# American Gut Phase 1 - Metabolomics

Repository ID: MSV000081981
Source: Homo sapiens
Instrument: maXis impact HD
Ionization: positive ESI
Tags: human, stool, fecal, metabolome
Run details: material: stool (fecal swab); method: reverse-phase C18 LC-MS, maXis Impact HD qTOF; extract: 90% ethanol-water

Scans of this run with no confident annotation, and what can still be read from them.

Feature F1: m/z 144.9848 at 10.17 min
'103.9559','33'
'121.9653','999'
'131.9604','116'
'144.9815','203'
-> Likely inorganic or metal-containing ion. A better scan would help confirm this. (p = 0.56)

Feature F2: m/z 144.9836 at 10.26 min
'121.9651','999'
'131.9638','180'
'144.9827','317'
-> Likely inorganic or metal-containing ion. (p = 0.80)

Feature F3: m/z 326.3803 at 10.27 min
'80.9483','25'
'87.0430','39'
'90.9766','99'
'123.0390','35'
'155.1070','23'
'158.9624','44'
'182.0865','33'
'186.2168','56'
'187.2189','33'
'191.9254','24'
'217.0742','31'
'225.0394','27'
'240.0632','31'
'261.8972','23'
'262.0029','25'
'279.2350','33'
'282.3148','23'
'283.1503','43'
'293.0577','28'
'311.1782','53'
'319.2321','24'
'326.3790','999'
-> Fragments with one fitting formula: 87.0430 C4H7O2+.

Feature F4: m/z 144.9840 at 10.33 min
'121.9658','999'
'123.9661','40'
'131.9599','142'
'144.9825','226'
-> Likely inorganic or metal-containing ion. (p = 0.80)

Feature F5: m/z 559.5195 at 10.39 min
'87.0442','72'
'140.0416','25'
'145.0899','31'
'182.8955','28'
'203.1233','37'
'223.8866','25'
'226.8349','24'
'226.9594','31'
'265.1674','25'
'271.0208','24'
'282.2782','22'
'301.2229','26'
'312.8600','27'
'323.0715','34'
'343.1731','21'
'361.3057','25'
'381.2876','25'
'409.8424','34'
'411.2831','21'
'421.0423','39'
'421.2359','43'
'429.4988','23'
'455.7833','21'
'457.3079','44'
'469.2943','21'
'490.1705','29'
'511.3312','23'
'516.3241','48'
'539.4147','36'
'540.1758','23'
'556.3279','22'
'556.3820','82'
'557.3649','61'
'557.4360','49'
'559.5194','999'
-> Tentative composition C34H68N2NaO2+. Another ion of the same compound would help confirm this.

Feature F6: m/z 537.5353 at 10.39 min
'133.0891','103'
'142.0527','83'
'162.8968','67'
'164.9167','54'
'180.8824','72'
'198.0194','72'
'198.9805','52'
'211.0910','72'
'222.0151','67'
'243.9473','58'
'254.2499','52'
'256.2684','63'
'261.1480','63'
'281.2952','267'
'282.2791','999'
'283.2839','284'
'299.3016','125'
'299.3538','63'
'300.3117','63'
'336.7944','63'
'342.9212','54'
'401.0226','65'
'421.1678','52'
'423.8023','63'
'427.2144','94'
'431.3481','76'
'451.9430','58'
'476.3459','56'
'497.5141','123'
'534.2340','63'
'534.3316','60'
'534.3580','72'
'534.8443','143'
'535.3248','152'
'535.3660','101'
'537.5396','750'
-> Tentative formulas, best first: C34H69N2O2+ (score 0.12, explains 35%).

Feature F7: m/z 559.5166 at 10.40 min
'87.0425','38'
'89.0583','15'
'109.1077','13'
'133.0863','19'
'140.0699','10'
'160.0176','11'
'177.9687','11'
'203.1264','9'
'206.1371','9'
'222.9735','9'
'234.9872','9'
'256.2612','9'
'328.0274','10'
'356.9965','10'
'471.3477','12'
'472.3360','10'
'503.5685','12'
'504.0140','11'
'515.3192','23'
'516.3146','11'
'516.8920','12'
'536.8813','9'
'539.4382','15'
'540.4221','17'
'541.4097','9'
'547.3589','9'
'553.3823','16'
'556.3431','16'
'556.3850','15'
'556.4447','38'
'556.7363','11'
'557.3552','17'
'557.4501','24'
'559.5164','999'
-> Tentative composition C34H68N2NaO2+. Another ion of the same compound would help confirm this.

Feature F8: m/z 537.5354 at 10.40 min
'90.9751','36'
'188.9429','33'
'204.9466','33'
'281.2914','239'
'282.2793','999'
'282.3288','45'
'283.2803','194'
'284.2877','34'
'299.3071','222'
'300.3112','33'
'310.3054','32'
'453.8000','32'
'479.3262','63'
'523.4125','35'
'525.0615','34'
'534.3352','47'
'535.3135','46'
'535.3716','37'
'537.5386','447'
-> Tentatively N-[2-(hexadecanoylamino)ethyl]hexadecanamide, CCCCCCCCCCCCCCCC(=O)NCCNC(=O)CCCCCCCCCCCCCCC or a related isomer (C34H68N2O2, [M+H]+). Likely class: Fatty Acyls. A better scan would help confirm this. (p = 0.63).
Candidates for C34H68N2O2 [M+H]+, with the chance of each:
  N-[2-(hexadecanoylamino)ethyl]hexadecanamide, CCCCCCCCCCCCCCCC(=O)NCCNC(=O)CCCCCCCCCCCCCCC: 0.63
  something else: 0.37
Peaks:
  537.5386: C34H69N2O2+ precursor
  282.2793: C18H36NO+

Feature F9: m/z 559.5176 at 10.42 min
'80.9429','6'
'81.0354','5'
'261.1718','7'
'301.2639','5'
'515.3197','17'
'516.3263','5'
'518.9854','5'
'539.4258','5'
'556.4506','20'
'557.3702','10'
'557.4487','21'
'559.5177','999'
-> Tentative composition C34H68N2NaO2+. Another ion of the same compound would help confirm this.

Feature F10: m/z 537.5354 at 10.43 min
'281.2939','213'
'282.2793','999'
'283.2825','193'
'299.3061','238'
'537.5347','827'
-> Tentatively N-[2-(hexadecanoylamino)ethyl]hexadecanamide, CCCCCCCCCCCCCCCC(=O)NCCNC(=O)CCCCCCCCCCCCCCC or a related isomer (C34H68N2O2, [M+H]+). Likely class: Fatty Acyls. (p = 0.68).
Candidates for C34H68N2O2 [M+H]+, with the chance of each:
  N-[2-(hexadecanoylamino)ethyl]hexadecanamide, CCCCCCCCCCCCCCCC(=O)NCCNC(=O)CCCCCCCCCCCCCCC: 0.68
  something else: 0.32
Peaks:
  537.5347: C34H69N2O2+ precursor
  299.3061: C18H39N2O+
  282.2793: C18H36NO+
  281.2939: C18H37N2+

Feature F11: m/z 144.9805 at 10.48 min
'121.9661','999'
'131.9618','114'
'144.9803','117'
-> Likely inorganic or metal-containing ion. (p = 0.80)
